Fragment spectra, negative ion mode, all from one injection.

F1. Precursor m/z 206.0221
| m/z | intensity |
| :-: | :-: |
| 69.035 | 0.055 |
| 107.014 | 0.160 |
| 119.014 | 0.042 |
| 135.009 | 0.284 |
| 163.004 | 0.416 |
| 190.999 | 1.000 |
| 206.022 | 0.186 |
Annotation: Tentative formulas, best first: C6H9NO5P- (score 0.83, explains 93%); C7H9ClNO4- (score 0.12, explains 93%). Top candidate: [M-H]- of C6H10NO5P. Fragments with one fitting formula: 69.035 C4H5O-. Collision energy 27.5.

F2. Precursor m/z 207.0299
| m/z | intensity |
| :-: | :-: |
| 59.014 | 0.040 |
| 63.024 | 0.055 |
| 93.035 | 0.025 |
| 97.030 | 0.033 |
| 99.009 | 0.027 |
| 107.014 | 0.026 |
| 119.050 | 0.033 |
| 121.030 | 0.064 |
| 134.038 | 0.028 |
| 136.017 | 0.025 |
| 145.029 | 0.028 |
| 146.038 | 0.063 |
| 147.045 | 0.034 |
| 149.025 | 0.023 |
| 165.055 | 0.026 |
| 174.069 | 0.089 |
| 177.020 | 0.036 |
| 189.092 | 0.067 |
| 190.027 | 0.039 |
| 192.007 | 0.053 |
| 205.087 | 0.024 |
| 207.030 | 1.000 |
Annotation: The ion is C10H7O5-. Collision energy 27.5.
Fragment ions: 207.030 precursor | 190.027 C10H6O4-• | 177.020 C9H5O4- loss of CH2O | 149.025 C8H5O3- loss of C2H2O2 | 146.038 C9H6O2-• | 145.029 C9H5O2- loss of CH2O3 | 136.017 C7H4O3-• | 134.038 C8H6O2-• | 121.030 C7H5O2- loss of C3H2O3 | 119.050 C8H7O- loss of C2O4 | 99.009 C4H3O3- | 93.035 C6H5O- | 63.024 C5H3- | 59.014 C2H3O2-

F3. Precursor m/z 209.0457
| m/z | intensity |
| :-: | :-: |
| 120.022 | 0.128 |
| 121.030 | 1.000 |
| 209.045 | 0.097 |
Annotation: [M-H]- of C10H10O5; best candidate, uncertain: 4-[(2-hydroxyethoxy)carbonyl]benzoic acid, O=C(O)c1ccc(C(=O)OCCO)cc1. Likely class: Benzene and substituted derivatives. Collision energy 27.5.
Structure candidates for C10H10O5 [M-H]-, most likely first: 4-[(2-hydroxyethoxy)carbonyl]benzoic acid, O=C(O)c1ccc(C(=O)OCCO)cc1 0.51 | not listed 0.49
Fragment ions: 209.045 precursor | 121.030 C7H5O2- loss of C3H4O3 | 120.022 C7H4O2-•

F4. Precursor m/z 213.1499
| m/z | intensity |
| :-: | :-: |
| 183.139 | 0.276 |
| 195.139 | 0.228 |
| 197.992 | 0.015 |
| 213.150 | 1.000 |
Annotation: C12H21O3-; most likely C12H22O3 as [M-H]-. No structure assigned. Collision energy 27.5.
Fragment ions: 213.150 precursor | 195.139 C12H19O2- loss of H2O | 183.139 C11H19O2- loss of CH2O

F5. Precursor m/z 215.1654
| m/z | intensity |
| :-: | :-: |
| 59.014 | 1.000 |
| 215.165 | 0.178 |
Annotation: Tentatively 3-hydroxylauric acid, CCCCCCCCCC(O)CC(=O)O or a related isomer (C12H24O3, [M-H]-). Collision energy 27.5.
Structure candidates for C12H24O3 [M-H]-, most likely first: 3-hydroxylauric acid, CCCCCCCCCC(O)CC(=O)O 0.48 | not listed 0.52
Fragment ions: 215.165 precursor | 59.014 C2H3O2-

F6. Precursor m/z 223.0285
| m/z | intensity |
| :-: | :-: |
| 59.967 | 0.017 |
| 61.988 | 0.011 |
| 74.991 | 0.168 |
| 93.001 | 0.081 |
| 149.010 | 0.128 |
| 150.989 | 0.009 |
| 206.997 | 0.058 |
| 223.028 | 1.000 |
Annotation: Tentative formulas, best first: C7H11O6S- (score 0.78, explains 88%). Top candidate: [M-H]- of C7H12O6S. Assuming C7H11O6S-: fragments: 206.997 C6H7O6S-, 149.010 C4H5O6-, 93.001 C2H5O2S-, 74.991 C2H3OS-. Collision energy 27.5.

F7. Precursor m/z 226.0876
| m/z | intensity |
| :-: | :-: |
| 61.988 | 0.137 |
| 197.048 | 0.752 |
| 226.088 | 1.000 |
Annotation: Tentative composition C14H12NO2-. Collision energy 27.5.
Fragment ions: 226.088 precursor | 197.048 C12H7NO2-•

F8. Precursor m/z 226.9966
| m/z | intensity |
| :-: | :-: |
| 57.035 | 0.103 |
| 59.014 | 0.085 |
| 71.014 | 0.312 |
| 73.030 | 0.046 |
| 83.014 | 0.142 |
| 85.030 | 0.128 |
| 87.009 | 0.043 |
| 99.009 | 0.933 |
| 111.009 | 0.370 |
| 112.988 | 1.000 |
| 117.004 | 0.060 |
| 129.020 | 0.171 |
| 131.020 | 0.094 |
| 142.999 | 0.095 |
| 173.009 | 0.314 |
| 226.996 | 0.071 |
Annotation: C6H8ClO7-; most likely C6H9ClO7 as [M-H]-. No structure assigned. Collision energy 27.5.
Structure candidates, most likely first: O=C1OC(C(O)CO)C2(O)OC12O as [M+Cl]- 0.08 | 5-[(1S)-1,2-dihydroxyethyl]-4-hydroperoxyoxolane-2,3-dione, O=C1OC(C(O)CO)C(OO)C1=O as [M+Cl]- 0.07 | 5-[(1S)-1,2-dihydroxyethyl]-3,3-dihydroxyoxolane-2,4-dione, O=C1OC(C(O)CO)C(=O)C1(O)O as [M+Cl]- 0.06 | O=C(O)C(O)C(O)C(Cl)C(O)C(=O)O as [M-H]- (in silico) 0.04 | not listed 0.75
Fragment ions: 226.996 precursor | 173.009 C6H5O6- loss of H3ClO | 142.999 C5H3O5- loss of CH5ClO2 | 129.020 C5H5O4- loss of CH3ClO3 | 112.988 C4HO4- | 111.009 C5H3O3- | 99.009 C4H3O3- | 87.009 C3H3O3- | 85.030 C4H5O2- | 83.014 C4H3O2- | 73.030 C3H5O2- | 71.014 C3H3O2- | 59.014 C2H3O2- | 57.035 C3H5O-

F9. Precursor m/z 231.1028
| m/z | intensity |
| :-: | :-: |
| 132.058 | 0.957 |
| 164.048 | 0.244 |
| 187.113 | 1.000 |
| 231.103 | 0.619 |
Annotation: Tentatively 3-[4-hydroxy-3-(3-methylbut-2-enyl)phenyl]prop-2-enoic acid, CC(C)=CCc1cc(C=CC(=O)O)ccc1O or a related isomer (C14H16O3, [M-H]-). Collision energy 27.5.
Structure candidates for C14H16O3 [M-H]-, most likely first: 3-[4-hydroxy-3-(3-methylbut-2-enyl)phenyl]prop-2-enoic acid, CC(C)=CCc1cc(C=CC(=O)O)ccc1O 0.41 | 2-hydroxy-3-[3-(3-methylbut-2-enyl)phenyl]prop-2-enoic acid, CC(C)=CCc1cccc(C=C(O)C(=O)O)c1 0.08 | not listed 0.51
Fragment ions: 231.103 precursor | 187.113 C13H15O- loss of CO2 | 164.048 C9H8O3-• | 132.058 C9H8O-•

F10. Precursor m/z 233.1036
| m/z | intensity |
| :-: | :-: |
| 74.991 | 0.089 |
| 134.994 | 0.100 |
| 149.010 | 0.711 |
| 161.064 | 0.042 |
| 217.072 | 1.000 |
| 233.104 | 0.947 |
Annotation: Tentative formulas, best first: C11H21OS2- (score 0.64, explains 77%). Top candidate: [M-H]- of C11H22OS2. Assuming C11H21OS2-: assigned ions: 217.072 C10H17OS2-, 149.010 C5H9OS2-, 134.994 C4H7OS2-, 74.991 C2H3OS-. Collision energy 27.5.

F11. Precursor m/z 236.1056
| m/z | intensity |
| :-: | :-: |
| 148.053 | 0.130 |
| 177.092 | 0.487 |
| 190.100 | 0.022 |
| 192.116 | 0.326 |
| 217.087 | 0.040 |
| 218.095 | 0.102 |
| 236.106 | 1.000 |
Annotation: Tentative formulas, best first: C10H19ClNO3- (score 0.21, explains 84%). Neutral losses: H2O to 218.095, CO2 to 192.116. Collision energy 27.5.

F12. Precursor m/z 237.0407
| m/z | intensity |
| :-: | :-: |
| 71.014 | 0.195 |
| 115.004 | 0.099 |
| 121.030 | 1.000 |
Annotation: [M-H]- of C11H10O6; best candidate, uncertain: 2-(benzoyloxy)butanedioic acid, O=C(O)CC(OC(=O)c1ccccc1)C(=O)O. Likely class: Benzene and substituted derivatives. Collision energy 27.5.
Structure candidates for C11H10O6 [M-H]-, most likely first: 2-(benzoyloxy)butanedioic acid, O=C(O)CC(OC(=O)c1ccccc1)C(=O)O 0.70 | not listed 0.30
Fragment ions: 121.030 C7H5O2- | 115.004 C4H3O4- | 71.014 C3H3O2-

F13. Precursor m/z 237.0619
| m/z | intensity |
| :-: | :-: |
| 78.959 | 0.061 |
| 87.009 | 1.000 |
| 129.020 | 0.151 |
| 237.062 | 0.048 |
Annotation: [M-H]- of C8H14O8; best candidate, uncertain: O=C(O)C(=O)CC(O)C(O)C(O)C(O)CO. Collision energy 27.5.
Structure candidates for C8H14O8 [M-H]-, most likely first: O=C(O)C(=O)CC(O)C(O)C(O)C(O)CO 0.52 | 3-Deoxy-manno-oct-2-ulosonic acid, O=C(O)C1(O)CC(O)C(O)C(C(O)CO)O1 0.26 | not listed 0.22
Fragment ions: 237.062 precursor | 129.020 C5H5O4- | 87.009 C3H3O3-

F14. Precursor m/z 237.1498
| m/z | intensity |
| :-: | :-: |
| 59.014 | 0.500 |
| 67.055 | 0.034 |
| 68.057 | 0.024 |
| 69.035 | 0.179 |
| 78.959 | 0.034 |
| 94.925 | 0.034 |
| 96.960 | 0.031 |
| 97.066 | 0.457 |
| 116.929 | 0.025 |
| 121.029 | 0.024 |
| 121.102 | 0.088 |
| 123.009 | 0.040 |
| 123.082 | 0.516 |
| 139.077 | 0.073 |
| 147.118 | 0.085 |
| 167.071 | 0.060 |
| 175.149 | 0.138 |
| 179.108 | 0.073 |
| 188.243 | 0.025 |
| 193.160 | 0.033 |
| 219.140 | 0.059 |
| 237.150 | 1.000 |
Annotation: A weak lead: FA 14:3;O, C14H22O3, [M-H]-. Collision energy 27.5.
Fragment ions: 237.150 precursor | 219.140 C14H19O2- loss of H2O | 193.160 C13H21O- loss of CO2 | 179.108 C11H15O2- loss of C3H6O | 175.149 C13H19- loss of CH2O3 | 167.071 C9H11O3- loss of C5H10 | 147.118 C11H15- loss of C3H6O3 | 139.077 C8H11O2- loss of C6H10O | 123.082 C8H11O- | 121.102 C9H13- | 121.029 C7H5O2- | 97.066 C6H9O- | 69.035 C4H5O- | 67.055 C5H7- | 59.014 C2H3O2-

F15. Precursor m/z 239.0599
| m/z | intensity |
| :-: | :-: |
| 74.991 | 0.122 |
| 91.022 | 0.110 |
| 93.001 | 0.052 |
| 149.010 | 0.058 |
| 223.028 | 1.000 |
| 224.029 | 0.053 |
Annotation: Tentative formulas, best first: C8H15O6S- (score 0.56, explains 85%). Top candidate: [M-H]- of C8H16O6S. Assuming C8H15O6S-: assigned ions: 223.028 C7H11O6S-, 149.010 C4H5O6-, 93.001 C2H5O2S-, 91.022 C3H7OS-, 74.991 C2H3OS-. Collision energy 27.5.

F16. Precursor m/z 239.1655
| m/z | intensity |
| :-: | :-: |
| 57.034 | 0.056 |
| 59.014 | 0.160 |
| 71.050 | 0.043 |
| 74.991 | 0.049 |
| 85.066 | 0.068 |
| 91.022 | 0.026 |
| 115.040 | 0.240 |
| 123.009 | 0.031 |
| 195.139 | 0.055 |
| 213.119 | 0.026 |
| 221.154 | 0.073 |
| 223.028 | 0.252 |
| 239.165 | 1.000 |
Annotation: C14H23O3-; most likely C14H24O3 as [M-H]-. No structure assigned. Collision energy 27.5.
Fragment ions: 239.165 precursor | 221.154 C14H21O2- loss of H2O | 195.139 C12H19O2- loss of C2H4O | 115.040 C5H7O3- | 85.066 C5H9O- | 71.050 C4H7O- | 59.014 C2H3O2- | 57.034 C3H5O-

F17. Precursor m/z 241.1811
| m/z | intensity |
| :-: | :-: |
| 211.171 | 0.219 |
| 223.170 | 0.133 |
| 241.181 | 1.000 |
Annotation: A weak lead: FA 14:1;O, C14H26O3, [M-H]-. Collision energy 27.5.
Fragment ions: 241.181 precursor | 223.170 C14H23O2- loss of H2O | 211.171 C13H23O2- loss of CH2O

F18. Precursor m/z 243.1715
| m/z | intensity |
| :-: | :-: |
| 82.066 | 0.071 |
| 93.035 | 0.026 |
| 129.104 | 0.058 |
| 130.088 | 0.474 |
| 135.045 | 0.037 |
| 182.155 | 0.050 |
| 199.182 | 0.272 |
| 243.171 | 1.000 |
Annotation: C12H23N2O3-; most likely C12H24N2O3 as [M-H]-. No structure assigned. Likely class: Carboxylic acids and derivatives. Collision energy 27.5.
Structure candidates for C12H24N2O3 [M-H]-, most likely first: Leucylleucine, CC(C)CC(N)C(=O)NC(CC(C)C)C(=O)O 0.30 | H-Leu-Ile-OH, CCC(C)C(NC(=O)C(N)CC(C)C)C(=O)O 0.13 | H-Ile-Leu-OH, CCC(C)C(N)C(=O)NC(CC(C)C)C(=O)O 0.05 | Isoleucylisoleucine, CCC(C)C(N)C(=O)NC(C(=O)O)C(C)CC 0.04 | not listed 0.48
Fragment ions: 243.171 precursor | 199.182 C11H23N2O- loss of CO2 | 182.155 C11H20NO- loss of CH3NO2 | 130.088 C6H12NO2- | 129.104 C6H13N2O- | 93.035 C6H5O- | 82.066 C5H8N-

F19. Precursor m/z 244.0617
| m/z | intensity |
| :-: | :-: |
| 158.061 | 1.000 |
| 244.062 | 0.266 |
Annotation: C13H10NO4-; most likely C13H11NO4 as [M-H]-. No structure assigned. Collision energy 27.5.
Structure candidates for C13H11NO4 [M-H]-, most likely first: 5-acetamido-1-hydroxynaphthalene-2-carboxylic acid, CC(=O)Nc1cccc2c(O)c(C(=O)O)ccc12 0.14 | not listed 0.86
Fragment ions: 244.062 precursor | 158.061 C10H8NO- loss of C3H2O3

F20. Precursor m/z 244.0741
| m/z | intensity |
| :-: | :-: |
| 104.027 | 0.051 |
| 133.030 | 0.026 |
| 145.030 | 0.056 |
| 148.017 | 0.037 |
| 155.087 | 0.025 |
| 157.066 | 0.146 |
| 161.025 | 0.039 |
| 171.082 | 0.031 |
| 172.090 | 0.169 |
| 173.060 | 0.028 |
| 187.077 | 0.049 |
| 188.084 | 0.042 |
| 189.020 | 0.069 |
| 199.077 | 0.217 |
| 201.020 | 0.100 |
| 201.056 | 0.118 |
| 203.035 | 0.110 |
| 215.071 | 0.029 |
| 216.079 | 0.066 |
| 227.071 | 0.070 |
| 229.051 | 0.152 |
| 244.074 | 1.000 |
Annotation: Tentative formulas, best first: C10H15NO4P- (score 0.70, explains 97%). Assuming C10H15NO4P-: main product ions: 216.079 C9H15NO3P-, 148.017 C4H7NO3P-. Neutral losses: CO to 216.079. Collision energy 27.5.

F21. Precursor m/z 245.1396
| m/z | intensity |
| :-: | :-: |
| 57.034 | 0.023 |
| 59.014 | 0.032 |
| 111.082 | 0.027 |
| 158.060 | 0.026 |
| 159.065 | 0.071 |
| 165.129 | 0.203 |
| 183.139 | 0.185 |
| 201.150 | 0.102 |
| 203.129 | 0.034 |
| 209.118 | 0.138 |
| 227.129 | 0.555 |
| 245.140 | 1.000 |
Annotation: Tentatively 5-hydroxydodecanedioic acid, O=C(O)CCCCCCC(O)CCCC(=O)O or a related isomer (C12H22O5, [M-H]-). Collision energy 27.5.
Structure candidates for C12H22O5 [M-H]-, most likely first: 5-hydroxydodecanedioic acid, O=C(O)CCCCCCC(O)CCCC(=O)O 0.20 | 6-hydroxydodecanedioic acid, O=C(O)CCCCCC(O)CCCCC(=O)O 0.16 | 4-hydroxydodecanedioic acid, O=C(O)CCCCCCCC(O)CCC(=O)O (in silico) 0.06 | not listed 0.58
Fragment ions: 245.140 precursor | 227.129 C12H19O4- loss of H2O | 209.118 C12H17O3- loss of 2 H2O | 203.129 C10H19O4- loss of C2H2O | 201.150 C11H21O3- loss of CO2 | 183.139 C11H19O2- loss of CH2O3 | 165.129 C11H17O- loss of CH4O4 | 111.082 C7H11O- | 59.014 C2H3O2- | 57.034 C3H5O-

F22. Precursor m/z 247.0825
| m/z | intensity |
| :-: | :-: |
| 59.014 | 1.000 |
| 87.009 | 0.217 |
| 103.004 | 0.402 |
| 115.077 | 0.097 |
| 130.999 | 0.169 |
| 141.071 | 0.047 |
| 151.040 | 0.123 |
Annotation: Tentative composition C10H15O7-. Collision energy 27.5.
Fragment ions: 151.040 C8H7O3- loss of C2H8O4 | 130.999 C4H3O5- | 115.077 C6H11O2- | 103.004 C3H3O4- | 87.009 C3H3O3- | 59.014 C2H3O2-

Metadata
Study organism: Clematis chinensis
Acquired on: Q Exactive
Project: Reference metabolome of Clematis chinensis, several tissues, redundant spectra removed
